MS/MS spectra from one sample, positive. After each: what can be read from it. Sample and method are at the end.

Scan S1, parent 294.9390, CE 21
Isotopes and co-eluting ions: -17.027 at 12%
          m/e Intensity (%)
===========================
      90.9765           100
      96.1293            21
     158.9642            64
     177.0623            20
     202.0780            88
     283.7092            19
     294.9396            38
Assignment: Reads as salt cluster ion (C4O4F6Na3+). Estimated probability 0.95. Eluted at 22.9 min.

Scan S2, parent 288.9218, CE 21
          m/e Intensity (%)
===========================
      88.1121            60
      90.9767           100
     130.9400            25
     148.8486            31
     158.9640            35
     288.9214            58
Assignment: Likely inorganic or metal-containing ion. A better scan would help confirm this. Estimated probability 0.78. The spectrum may be mixed. Eluted at 22.9 min.

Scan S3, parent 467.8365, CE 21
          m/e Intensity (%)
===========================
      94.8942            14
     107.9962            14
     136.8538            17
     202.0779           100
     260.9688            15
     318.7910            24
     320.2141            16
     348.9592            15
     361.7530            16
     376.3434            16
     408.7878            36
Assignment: Likely inorganic or metal-containing ion. A better scan would help confirm this. Estimated probability 0.78. The spectrum may be mixed. Eluted at 22.9 min.

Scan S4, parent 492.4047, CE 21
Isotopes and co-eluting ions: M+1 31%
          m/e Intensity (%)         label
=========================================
      74.9180             5
     102.1277           100     C6H16N+
     138.1513             5
     158.9636            10
     291.1870             5
     492.4046             9 C30H54NO4+ precursor
Assignment: Tentatively CCCCCCNC(=O)CCC(C)C1CCC2C3C(O)CC4CC(O)CCC4(C)C3CC(O)C12C or a related isomer (C30H53NO4, [M+H]+). A better scan would help confirm this. Estimated probability 0.67. Eluted at 22.9 min.
Possible structures for C30H53NO4 [M+H]+ (probability): CCCCCCNC(=O)CCC(C)C1CCC2C3C(O)CC4CC(O)CCC4(C)C3CC(O)C12C 36%; CCCCCCNC(=O)CCC(C)C1CCC2C3C(O)C(O)C4CC(O)CCC4(C)C3CCC12C (in silico) 5%; not listed 59%

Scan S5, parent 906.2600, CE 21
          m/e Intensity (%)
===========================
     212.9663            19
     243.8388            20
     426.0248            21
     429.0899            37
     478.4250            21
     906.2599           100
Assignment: Likely siloxane background ion. A better scan would help confirm this. Estimated probability 0.93. Eluted at 22.9 min.

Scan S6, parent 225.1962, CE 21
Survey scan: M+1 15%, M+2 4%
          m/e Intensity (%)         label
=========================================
      60.8896             1
     100.1121             6     C6H14N+
     102.1278             2     C6H16N+
     154.1595             1 C10H20N+ (loss of C3H5NO)
     177.1914             1
     213.0952             2
     225.1960           100 C13H25N2O+ precursor
Assignment: [M+H]+ of C13H24N2O; best candidate, uncertain: Dicyclohexylurea, O=C(NC1CCCCC1)NC1CCCCC1. Estimated probability 0.51. Eluted at 23.0 min.
Possible structures for C13H24N2O [M+H]+ (probability): Dicyclohexylurea, O=C(NC1CCCCC1)NC1CCCCC1 51%; not listed 49%

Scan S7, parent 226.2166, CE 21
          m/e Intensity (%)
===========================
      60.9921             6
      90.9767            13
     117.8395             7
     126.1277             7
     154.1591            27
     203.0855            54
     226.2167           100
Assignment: Tentative composition C14H28NO+. A better scan would help confirm this. The spectrum may be mixed. Eluted at 23.0 min.

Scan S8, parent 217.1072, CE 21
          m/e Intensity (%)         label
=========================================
     101.1357             7
     111.0439            11     C6H7O2+
     155.0702            20 C8H11O3+ (loss of C2H6O2)
     173.0812            19 C8H13O4+ (loss of C2H4O)
     217.1062           100 C10H17O5+ precursor
Assignment: Tentative composition C10H17O5+. This spectrum alone may not be enough to confirm it. Estimated probability 0.75. Eluted at 22.9 min.
Possible structures (probability): bis(2-hydroxyethyl) hexanedioate, O=C(CCCCC(=O)OCCO)OCCO as [M+H-H2O]+ 9%; Lactone G (AA-DEG), O=C1CCCCC(=O)OCCOCCO1 as [M+H]+ 9%; 6-[2-(2-hydroxyethoxy)ethoxy]-6-oxohexanoic acid, O=C(O)CCCCC(=O)OCCOCCO as [M+H-H2O]+ 6%; not listed 76%

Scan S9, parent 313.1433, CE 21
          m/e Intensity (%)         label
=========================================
      53.9852            17
      82.0688            18
     107.0679            21
     148.9178            19
     168.8344            19
     202.0775           100    C16H10+•
     203.0857            23     C16H11+
Assignment: Tentative composition C19H21O4+. Estimated probability 0.88. Eluted at 22.9 min.

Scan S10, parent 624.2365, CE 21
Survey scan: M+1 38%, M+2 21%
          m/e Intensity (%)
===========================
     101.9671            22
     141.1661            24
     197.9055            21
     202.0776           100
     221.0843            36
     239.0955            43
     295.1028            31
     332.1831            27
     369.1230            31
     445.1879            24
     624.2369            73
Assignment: No formula scored well. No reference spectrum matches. Eluted at 22.9 min.

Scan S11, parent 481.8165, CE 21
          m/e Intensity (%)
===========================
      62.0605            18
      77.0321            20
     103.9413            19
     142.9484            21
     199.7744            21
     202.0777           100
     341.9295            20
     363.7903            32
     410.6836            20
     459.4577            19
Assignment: Likely inorganic or metal-containing ion. A better scan would help confirm this. Estimated probability 0.78. The spectrum may be mixed. Eluted at 22.9 min.

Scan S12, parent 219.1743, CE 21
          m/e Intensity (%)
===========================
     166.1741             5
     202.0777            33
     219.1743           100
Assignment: Tentative composition C15H23O+. A better scan would help confirm this. Eluted at 22.9 min.

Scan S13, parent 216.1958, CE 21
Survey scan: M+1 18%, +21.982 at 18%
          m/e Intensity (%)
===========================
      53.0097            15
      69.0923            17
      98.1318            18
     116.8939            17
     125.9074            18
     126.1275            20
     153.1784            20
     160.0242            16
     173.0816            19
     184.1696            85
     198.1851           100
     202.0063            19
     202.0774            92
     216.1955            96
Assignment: Ion formula C12H26NO2+; adduct and structure open. A better scan would help confirm this. Eluted at 22.9 min.

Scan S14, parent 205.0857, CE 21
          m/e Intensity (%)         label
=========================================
      45.9996            44
      70.9656            42
     149.0236           100 C8H5O3+ (loss of C4H8)
Assignment: C12H13O3+; most likely C12H12O3 as [M+H]+. No structure assigned. Estimated probability 0.71. Eluted at 23.0 min.

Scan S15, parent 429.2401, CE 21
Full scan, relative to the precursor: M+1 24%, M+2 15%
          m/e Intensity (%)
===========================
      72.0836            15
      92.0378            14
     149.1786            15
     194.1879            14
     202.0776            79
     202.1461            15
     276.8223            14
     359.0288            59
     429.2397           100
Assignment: Likely siloxane background ion. A better scan would help confirm this. Estimated probability 0.93. Eluted at 22.9 min.

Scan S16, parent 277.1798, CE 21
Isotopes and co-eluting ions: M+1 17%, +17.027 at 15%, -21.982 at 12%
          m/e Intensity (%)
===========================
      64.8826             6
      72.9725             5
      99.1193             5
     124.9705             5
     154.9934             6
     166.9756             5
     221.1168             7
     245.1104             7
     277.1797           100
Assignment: Tentative composition C17H25O3+. Eluted at 22.9 min.

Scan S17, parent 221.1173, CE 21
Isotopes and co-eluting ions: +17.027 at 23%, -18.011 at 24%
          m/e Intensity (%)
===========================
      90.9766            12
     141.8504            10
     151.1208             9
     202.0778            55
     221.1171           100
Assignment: Tentative composition C13H17O3+. May be an in-source fragment. Eluted at 22.9 min.

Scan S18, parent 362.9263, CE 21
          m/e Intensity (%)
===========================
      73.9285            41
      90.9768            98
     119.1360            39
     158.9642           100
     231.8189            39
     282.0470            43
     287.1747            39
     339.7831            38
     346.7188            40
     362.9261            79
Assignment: Likely inorganic or metal-containing ion. Estimated probability 0.65. Eluted at 23.0 min.

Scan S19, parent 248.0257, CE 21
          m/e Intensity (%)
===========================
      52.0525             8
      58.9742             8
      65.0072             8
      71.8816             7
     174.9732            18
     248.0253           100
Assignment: Likely inorganic or metal-containing ion. Estimated probability 0.65. Eluted at 22.9 min.

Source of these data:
Source: Homo sapiens; human cytomegalovirus
Mass spectrometer: Thermo Orbitrap Exploris 240
Sample metadata: method: positive mode, reversed phase C18; time: 72 hours post infection; material: cultured primary fibroblast cells; treatment: HCMV infection with vehicle (water); strain: primary human foreskin fibroblasts (HFF); sample source: Primary human fibroblast cells (HFF)
Study: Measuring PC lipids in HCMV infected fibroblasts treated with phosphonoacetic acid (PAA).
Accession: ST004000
